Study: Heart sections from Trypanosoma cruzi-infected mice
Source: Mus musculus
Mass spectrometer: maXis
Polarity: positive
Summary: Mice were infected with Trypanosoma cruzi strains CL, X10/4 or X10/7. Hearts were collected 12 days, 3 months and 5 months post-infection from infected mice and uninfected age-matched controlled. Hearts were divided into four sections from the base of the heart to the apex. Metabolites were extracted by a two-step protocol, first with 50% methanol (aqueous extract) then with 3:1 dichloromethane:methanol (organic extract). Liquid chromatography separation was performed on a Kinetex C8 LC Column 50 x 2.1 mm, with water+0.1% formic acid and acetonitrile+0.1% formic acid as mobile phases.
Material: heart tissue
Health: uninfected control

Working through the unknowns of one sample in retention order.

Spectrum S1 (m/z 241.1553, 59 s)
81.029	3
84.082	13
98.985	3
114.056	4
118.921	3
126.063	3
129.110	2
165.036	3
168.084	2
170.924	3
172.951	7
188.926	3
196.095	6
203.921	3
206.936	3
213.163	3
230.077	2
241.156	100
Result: Ion formula probably C12H21N2O3+. A better scan would help confirm this.

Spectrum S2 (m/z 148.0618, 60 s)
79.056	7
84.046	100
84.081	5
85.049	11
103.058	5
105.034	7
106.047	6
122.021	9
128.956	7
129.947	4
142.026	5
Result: [M+H]+ of C5H9NO4; best candidate, uncertain: glutamic acid, NC(CCC(=O)O)C(=O)O. Likely class: Carboxylic acids and derivatives. Estimated probability 0.70.
Candidates for C5H9NO4 [M+H]+, with the chance of each: 0.70 glutamic acid, NC(CCC(=O)O)C(=O)O | 0.05 5-Hydroxy-4-oxo-norvaline, NC(CC(=O)CO)C(=O)O | 0.04 2-amino-3-(3-hydroxyoxiran-2-yl)propanoic acid, NC(CC1OC1O)C(=O)O | 0.21 not listed
Peak assignments: 84.046 C4H6NO+

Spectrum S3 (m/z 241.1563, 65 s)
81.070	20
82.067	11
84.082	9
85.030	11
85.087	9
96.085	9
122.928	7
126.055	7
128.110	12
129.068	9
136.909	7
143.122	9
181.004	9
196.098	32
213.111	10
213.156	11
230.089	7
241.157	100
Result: Ion formula probably C12H21N2O3+. A better scan would help confirm this.

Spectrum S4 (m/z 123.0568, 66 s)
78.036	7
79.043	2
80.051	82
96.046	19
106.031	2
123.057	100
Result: Precursor loses HNCO to 80.051. By mass alone: 80.051 C5H6N+.

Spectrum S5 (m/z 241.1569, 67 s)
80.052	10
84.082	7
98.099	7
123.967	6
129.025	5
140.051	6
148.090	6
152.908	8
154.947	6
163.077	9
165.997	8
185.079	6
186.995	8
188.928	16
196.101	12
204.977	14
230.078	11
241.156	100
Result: Ion formula probably C12H21N2O3+. A better scan would help confirm this.

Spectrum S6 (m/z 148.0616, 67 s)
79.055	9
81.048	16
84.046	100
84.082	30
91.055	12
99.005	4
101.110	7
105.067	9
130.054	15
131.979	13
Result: [M+H]+ of C5H9NO4, probably glutamic acid, NC(CCC(=O)O)C(=O)O. A better scan would help confirm this. Estimated probability 0.85.
Candidates for C5H9NO4 [M+H]+, with the chance of each: 0.85 glutamic acid, NC(CCC(=O)O)C(=O)O | 0.15 not listed
Peak assignments: 84.046 C4H6NO+

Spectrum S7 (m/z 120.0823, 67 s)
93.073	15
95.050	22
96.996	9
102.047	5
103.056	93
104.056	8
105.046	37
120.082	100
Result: Precursor loses NH3 to 103.056, HCN to 93.073. By mass alone: 103.056 C8H7+.

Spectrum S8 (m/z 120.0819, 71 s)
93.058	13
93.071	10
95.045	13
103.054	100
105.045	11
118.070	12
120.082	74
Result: Ion formula probably C8H10N+. A better scan would help confirm this. Estimated probability 0.83.
Peak assignments: 93.071 C7H9+ | 103.054 C8H7+ | 120.082 precursor

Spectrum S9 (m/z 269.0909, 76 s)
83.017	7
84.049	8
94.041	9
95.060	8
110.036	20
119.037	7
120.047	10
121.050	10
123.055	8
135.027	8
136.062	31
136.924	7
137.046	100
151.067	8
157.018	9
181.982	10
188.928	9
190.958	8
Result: Ion formula probably C10H13N4O5+. Likely class: Purine nucleosides. Estimated probability 0.84.
Candidates for C10H12N4O5 [M+H]+, with the chance of each: 0.26 Inosine, O=c1nc[nH]c2c1ncn2C1OC(CO)C(O)C1O | 0.06 Allopurinol riboside, OCC1OC(n2ncc3c(O)ncnc32)C(O)C1O | 0.68 not listed
Peak assignments: 94.041 C4H4N3+ | 95.060 C5H7N2+ | 110.036 C4H4N3O+ | 119.037 C5H3N4+ | 120.047 C7H6NO+ | 123.055 C6H7N2O+ | 136.062 C4H10NO4+

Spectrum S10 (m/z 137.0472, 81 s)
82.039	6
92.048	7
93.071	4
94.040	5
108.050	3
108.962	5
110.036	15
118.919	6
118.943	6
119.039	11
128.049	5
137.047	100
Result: Likely formula C5H4N4O ([M+H]+, ion C5H5N4O+).

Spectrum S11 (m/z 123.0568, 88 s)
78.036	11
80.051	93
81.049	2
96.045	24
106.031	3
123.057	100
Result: Ion formula probably C4H12O2P+. Possibly formed in the source. Some main peaks are unassigned, so the spectrum may be mixed.

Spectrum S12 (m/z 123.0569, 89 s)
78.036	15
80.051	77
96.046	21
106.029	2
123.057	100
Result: Ion formula probably C4H12O2P+. Possibly formed in the source. Some main peaks are unassigned, so the spectrum may be mixed.

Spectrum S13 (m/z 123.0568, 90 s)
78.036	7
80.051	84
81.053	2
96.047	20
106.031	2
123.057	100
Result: Precursor loses HCN to 96.047, HNCO to 80.051. By mass alone: 96.047 C5H6NO+, 80.051 C5H6N+.

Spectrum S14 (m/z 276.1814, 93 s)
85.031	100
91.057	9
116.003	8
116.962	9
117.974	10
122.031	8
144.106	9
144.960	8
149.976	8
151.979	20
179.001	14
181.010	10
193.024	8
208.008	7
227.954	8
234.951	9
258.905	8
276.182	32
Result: Ion formula probably C13H26NO5+. A better scan would help confirm this. Estimated probability 0.79.
Peak assignments: 85.031 C4H5O2+ | 276.182 precursor

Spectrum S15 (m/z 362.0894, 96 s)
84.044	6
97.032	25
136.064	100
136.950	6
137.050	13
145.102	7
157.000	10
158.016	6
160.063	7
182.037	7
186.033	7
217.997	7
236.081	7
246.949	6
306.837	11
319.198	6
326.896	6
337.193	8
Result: Likely formula C11H16N5O7P ([M+H]+, ion C11H17N5O7P+). A better scan would help confirm this. Estimated probability 0.70.
Candidates for C11H16N5O7P [M+H]+, with the chance of each: 0.13 COP(=O)(O)OCC1OC(n2cnc3c(N)ncnc32)C(O)C1O | 0.06 2'-O-methyladenosine 5'-monophosphate, COC1C(O)C(COP(=O)(O)O)OC1n1cnc2c(N)ncnc21 | 0.06 COC1C(COP(=O)(O)O)OC(n2cnc3c(N)ncnc32)C1O | 0.75 not listed
Peak assignments: 217.997 C5H5N3O5P+
